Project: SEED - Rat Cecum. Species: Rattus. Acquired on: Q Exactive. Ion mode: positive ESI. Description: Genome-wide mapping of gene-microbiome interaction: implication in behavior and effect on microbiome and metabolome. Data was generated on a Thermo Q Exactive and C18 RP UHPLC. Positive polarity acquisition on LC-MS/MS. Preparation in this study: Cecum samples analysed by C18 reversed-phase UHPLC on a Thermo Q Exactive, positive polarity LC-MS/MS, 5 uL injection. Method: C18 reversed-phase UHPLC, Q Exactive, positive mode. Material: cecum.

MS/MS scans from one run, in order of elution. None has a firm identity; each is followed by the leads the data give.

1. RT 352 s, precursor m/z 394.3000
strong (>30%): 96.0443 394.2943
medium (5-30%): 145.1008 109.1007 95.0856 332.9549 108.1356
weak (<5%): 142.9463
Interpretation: Fragments with one fitting formula: 145.1008 C11H13+, 109.1007 C8H13+, 96.0443 C5H6NO+, 95.0856 C7H11+. No formula scored well. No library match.

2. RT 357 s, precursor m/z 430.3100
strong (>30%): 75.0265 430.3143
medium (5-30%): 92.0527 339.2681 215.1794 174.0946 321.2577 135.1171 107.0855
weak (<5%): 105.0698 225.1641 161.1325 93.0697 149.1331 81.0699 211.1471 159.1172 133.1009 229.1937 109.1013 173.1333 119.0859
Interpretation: Fragments with one fitting formula: 135.1171 C10H15+, 107.0855 C8H11+. No formula scored well. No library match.

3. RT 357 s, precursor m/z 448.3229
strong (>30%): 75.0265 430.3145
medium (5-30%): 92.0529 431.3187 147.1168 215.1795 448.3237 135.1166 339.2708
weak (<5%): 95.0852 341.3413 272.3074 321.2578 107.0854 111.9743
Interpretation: Best ion formula, uncertain: C27H46NO2S+. Estimated probability 0.58.
Peak formulas, by exact mass: 75.0265 C3H7S+; 92.0529 C3H10NS+; 95.0852 C7H11+; 107.0854 C8H11+; 135.1166 C10H15+; 147.1168 C11H15+; 215.1795 C16H23+; 321.2578 C24H33+; 339.2708 C21H39OS+; 430.3145 C27H44NOS+; 448.3237 precursor
Chance of each structure for C27H47NO3S [M+H-H2O]+: 41% CSCCNC(=O)CCC(C)C1CCC2C3C(O)CC4CC(O)CCC4(C)C3CCC12C; 5% CSCCNC(=O)CCC(C)C1CCC2C3CCC4CC(O)CCC4(C)C3CC(O)C12C; 54% something else

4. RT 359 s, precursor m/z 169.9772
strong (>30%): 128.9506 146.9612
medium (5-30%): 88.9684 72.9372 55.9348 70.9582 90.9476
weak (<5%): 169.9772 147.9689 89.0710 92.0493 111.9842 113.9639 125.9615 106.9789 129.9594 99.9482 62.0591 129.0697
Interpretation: Reads as inorganic or metal-containing ion. Estimated probability 0.80.

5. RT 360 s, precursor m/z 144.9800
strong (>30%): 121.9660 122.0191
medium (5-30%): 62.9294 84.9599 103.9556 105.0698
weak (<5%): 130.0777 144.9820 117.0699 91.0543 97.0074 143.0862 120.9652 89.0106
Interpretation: Reads as inorganic or metal-containing ion. Estimated probability 0.80.

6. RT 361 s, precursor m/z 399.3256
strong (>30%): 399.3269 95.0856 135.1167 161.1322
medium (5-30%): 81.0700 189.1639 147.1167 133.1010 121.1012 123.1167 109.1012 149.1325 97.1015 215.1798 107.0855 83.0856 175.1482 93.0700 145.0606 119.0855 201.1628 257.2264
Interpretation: C27H43O2+; most likely C27H46O4 as [M+H-2H2O]+. No structure assigned. Likely class: Steroids and steroid derivatives. Estimated probability 0.71.
Peak formulas, by exact mass: 81.0700 C6H9+; 83.0856 C6H11+; 93.0700 C7H9+; 95.0856 C7H11+; 97.1015 C7H13+; 107.0855 C8H11+; 109.1012 C8H13+; 119.0855 C9H11+; 121.1012 C9H13+; 123.1167 C9H15+; 133.1010 C10H13+; 135.1167 C10H15+; 147.1167 C11H15+; 149.1325 C11H17+; 161.1322 C12H17+; 175.1482 C13H19+; 189.1639 C14H21+; 201.1628 C15H21+; 215.1798 C16H23+; 257.2264 C19H29+; 399.3269 precursor
Chance of each structure: 20% 3beta,7beta-Dihydroxy-5beta-cholestan-26-oic acid, CC(CCCC(C)C1CCC2C3C(O)CC4CC(O)CCC4(C)C3CCC12C)C(=O)O as [M+H-2H2O]+; 20% 3-hydroxy-5-cholestenoic acid, CC(CCCC(C)C1CCC2C3CC=C4CC(O)CCC4(C)C3CCC12C)C(=O)O as [M+H-H2O]+; 60% something else

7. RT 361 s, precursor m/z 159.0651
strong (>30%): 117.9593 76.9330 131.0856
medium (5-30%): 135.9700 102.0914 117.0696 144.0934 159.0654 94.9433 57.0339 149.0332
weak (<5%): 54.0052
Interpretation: Reads as inorganic or metal-containing ion. This scan alone may not settle the call. Estimated probability 0.78.

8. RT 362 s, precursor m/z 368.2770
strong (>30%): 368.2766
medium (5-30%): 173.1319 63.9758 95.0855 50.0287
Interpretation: Best ion formula, uncertain: C19H39NNaO4+. Another ion of the same compound would help confirm this. Estimated probability 0.84.
Peak formulas, by exact mass: 95.0855 C7H11+; 173.1319 C13H17+; 368.2766 precursor

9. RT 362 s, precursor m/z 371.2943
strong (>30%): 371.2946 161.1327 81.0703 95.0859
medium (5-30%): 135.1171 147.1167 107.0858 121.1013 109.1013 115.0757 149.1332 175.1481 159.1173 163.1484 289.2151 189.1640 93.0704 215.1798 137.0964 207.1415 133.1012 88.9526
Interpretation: Likely Methyl Deoxycholate, COC(=O)CCC(C)C1CCC2C3CCC4CC(O)CCC4(C)C3CC(O)C12C or a close isomer (C25H42O4, [M+H-2H2O]+). Likely class: Steroids and steroid derivatives. Estimated probability 0.78.
Peak formulas, by exact mass: 81.0703 C6H9+; 93.0704 C7H9+; 95.0859 C7H11+; 107.0858 C8H11+; 109.1013 C8H13+; 115.0757 C6H11O2+; 121.1013 C9H13+; 133.1012 C10H13+; 135.1171 C10H15+; 137.0964 C9H13O+; 147.1167 C11H15+; 149.1332 C11H17+; 159.1173 C12H15+; 161.1327 C12H17+; 163.1484 C12H19+; 175.1481 C13H19+; 189.1640 C14H21+; 215.1798 C16H23+; 289.2151 C19H29O2+; 371.2946 precursor
Chance of each structure: 27% Methyl Deoxycholate, COC(=O)CCC(C)C1CCC2C3CCC4CC(O)CCC4(C)C3CC(O)C12C as [M+H-2H2O]+; 6% COC(=O)CCC(C)C1CCC2C3C(O)CC4CC(O)CCC4(C)C3CCC12C as [M+H-2H2O]+; 5% COC(=O)CCC(C)C1CCC2C3CCC4C=CCCC4(C)C3CC(O)C12C as [M+H-H2O]+; 5% COC(=O)CCC(C)C1CCC2C3CCC4CC(O)CCC4(C)C3C(O)CC12C as [M+H-2H2O]+; 3% CC(CCC(=O)O)C1(C)CCC2C3C(O)CC4CC(O)CCC4(C)C3CCC21C as [M+H-2H2O]+; 54% something else

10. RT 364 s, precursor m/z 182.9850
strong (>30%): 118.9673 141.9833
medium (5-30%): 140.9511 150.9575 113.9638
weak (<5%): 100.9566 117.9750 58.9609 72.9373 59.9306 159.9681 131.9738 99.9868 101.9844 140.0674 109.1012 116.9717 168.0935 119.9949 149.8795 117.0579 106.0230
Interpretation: Reads as inorganic or metal-containing ion. Estimated probability 0.80.

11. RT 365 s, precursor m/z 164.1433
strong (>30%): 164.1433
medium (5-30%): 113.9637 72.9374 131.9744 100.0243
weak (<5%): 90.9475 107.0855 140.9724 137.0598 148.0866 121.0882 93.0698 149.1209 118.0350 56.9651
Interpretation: Reads as inorganic or metal-containing ion. This scan alone may not settle the call. Estimated probability 0.78.

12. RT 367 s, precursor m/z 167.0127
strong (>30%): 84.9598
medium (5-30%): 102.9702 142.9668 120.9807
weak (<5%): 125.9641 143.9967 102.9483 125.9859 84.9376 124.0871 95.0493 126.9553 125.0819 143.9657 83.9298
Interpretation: Reads as inorganic or metal-containing ion. Estimated probability 0.80.

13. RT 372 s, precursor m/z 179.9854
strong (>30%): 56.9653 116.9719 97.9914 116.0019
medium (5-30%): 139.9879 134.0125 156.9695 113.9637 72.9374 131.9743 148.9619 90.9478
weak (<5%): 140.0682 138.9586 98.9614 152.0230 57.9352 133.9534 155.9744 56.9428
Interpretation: Reads as inorganic or metal-containing ion. Estimated probability 0.80.

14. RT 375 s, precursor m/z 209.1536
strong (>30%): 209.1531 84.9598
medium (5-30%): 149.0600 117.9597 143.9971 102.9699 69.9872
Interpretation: Best ion formula, uncertain: C13H21O2+. This scan alone may not settle the call.

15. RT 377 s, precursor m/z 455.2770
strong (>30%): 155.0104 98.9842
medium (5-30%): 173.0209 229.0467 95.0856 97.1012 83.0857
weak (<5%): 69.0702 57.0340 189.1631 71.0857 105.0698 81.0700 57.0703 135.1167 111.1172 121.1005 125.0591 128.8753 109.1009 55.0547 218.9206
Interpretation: A weak lead: LPG O-15:1, C21H43O8P, [M+H]+. Estimated probability 0.51.
Peak formulas, by exact mass: 83.0857 C6H11+; 95.0856 C7H11+; 97.1012 C7H13+; 98.9842 H4O4P+; 155.0104 C3H8O5P+; 173.0209 C3H10O6P+; 229.0467 C6H14O7P+

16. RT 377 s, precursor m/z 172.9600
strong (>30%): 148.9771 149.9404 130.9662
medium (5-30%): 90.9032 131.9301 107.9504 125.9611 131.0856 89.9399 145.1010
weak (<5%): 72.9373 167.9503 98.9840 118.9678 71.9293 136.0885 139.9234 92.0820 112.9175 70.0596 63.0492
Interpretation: Reads as inorganic or metal-containing ion. Estimated probability 0.80.

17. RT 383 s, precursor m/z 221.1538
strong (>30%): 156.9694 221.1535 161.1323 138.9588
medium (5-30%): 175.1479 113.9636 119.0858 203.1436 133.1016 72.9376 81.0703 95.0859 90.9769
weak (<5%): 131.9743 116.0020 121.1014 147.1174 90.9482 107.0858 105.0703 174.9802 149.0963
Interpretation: C14H21O2+; most likely C14H20O2 as [M+H]+. No structure assigned.

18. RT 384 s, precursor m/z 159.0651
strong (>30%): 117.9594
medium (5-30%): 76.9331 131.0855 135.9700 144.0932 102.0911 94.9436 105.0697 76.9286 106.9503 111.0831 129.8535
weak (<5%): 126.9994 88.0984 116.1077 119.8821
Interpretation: Reads as inorganic or metal-containing ion. Estimated probability 0.80.

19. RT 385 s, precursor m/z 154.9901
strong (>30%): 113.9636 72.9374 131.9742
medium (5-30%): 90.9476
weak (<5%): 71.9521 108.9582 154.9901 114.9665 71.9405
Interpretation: Reads as inorganic or metal-containing ion. Estimated probability 0.80.

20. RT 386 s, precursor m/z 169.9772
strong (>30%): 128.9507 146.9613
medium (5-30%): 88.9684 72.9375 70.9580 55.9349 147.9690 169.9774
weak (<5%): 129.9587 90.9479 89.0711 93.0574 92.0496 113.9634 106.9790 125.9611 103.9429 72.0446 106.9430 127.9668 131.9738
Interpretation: Reads as inorganic or metal-containing ion. Estimated probability 0.80.

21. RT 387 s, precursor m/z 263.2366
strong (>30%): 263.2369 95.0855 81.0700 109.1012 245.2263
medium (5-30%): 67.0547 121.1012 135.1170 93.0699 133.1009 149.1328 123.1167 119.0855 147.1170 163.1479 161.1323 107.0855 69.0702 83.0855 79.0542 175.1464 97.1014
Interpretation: The ion is C18H31O+. Estimated probability 1.00.
Peak formulas, by exact mass: 67.0547 C5H7+; 69.0702 C5H9+; 79.0542 C6H7+; 81.0700 C6H9+; 83.0855 C6H11+; 93.0699 C7H9+; 95.0855 C7H11+; 97.1014 C7H13+; 107.0855 C8H11+; 109.1012 C8H13+; 119.0855 C9H11+; 121.1012 C9H13+; 123.1167 C9H15+; 133.1009 C10H13+; 135.1170 C10H15+; 147.1170 C11H15+; 149.1328 C11H17+; 161.1323 C12H17+; 163.1479 C12H19+; 245.2263 C18H29+; 263.2369 precursor

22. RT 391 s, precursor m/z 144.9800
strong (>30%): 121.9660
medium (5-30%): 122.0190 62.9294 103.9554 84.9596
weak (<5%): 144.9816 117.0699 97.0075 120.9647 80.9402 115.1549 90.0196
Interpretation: Reads as inorganic or metal-containing ion. Estimated probability 0.80.
